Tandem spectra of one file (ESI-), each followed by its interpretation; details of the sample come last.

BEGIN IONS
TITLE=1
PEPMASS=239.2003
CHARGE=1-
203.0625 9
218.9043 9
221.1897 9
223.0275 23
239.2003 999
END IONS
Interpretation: Tentative composition C15H27O2-. A better scan would help confirm this. Elutes at 1.4 min. Collision energy 30.

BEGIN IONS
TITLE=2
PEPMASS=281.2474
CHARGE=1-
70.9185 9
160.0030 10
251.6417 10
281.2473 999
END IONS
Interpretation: Tentative composition C18H33O2-. A better scan would help confirm this. Elutes at 1.4 min. Collision energy 30.

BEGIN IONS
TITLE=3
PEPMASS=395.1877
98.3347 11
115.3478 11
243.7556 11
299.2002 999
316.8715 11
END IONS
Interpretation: Tentative composition C21H31O5S-. Elutes at 1.4 min. Collision energy 30.
Peaks:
  299.2002: C20H27O2- loss of CH4O3S

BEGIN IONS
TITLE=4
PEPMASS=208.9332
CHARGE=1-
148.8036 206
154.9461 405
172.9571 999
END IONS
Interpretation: Composition C7H4Cl3O-; not identified further. A better scan would help confirm this. Elutes at 1.5 min. Collision energy 30.

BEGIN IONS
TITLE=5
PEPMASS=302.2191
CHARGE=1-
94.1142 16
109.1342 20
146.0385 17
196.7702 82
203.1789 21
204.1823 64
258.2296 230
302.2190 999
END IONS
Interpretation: Composition C20H29O2-; not identified further. The selected precursor is its M+1 isotope peak. Elutes at 1.4 min. Collision energy 30.

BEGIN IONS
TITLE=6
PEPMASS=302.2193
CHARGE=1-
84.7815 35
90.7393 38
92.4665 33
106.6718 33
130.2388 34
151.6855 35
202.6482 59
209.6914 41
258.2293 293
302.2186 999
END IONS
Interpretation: Composition C20H29O2-; not identified further. The selected precursor is its M+1 isotope peak. Elutes at 1.4 min. Collision energy 30.

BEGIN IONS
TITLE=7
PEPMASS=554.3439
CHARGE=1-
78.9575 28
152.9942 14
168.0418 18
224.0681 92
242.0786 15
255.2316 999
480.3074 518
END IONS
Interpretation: Probably LPC 16:0, C24H50NO7P, as [M+CH3COO]-. Elutes at 1.4 min. Collision energy 30.
Peaks:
  224.0681: C7H15NO5P-
  255.2316: C16H31O2-
  480.3074: C23H47NO7P- loss of C3H6O2

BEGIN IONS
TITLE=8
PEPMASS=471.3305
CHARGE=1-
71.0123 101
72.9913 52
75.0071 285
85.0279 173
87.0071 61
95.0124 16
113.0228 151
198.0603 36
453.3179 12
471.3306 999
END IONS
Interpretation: No confident formula. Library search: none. Elutes at 1.4 min. Collision energy 30.

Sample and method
Sample origin: Homo sapiens
Instrument: Thermo Q Exactive Plus Orbitrap
Study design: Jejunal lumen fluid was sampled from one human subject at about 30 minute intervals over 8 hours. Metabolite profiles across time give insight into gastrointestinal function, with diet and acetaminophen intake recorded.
Run details: time: time point 15; method: CSH, negative mode; material: jejunum lumen supernatant; factor: Time point 15
Title: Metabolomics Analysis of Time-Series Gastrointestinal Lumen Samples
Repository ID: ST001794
